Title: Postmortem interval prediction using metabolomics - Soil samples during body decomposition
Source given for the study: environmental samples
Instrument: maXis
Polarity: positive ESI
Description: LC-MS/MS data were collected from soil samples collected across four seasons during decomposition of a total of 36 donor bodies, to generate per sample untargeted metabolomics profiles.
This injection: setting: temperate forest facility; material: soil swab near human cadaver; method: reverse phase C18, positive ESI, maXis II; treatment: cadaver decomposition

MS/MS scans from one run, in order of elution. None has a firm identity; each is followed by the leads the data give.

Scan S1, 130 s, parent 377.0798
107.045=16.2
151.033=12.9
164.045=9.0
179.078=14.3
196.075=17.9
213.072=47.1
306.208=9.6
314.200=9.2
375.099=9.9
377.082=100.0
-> Candidate ion formulas, none certain: C17H17N2O6S+, score 0.36.

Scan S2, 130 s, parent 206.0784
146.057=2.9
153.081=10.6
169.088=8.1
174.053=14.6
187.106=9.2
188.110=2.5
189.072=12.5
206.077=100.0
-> Ion formula probably C9H13NNaO3+.

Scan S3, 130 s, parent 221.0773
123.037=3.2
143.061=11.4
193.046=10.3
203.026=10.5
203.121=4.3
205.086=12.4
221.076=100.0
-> The ion is C10H14NaO4+. This ion alone may not settle the call.
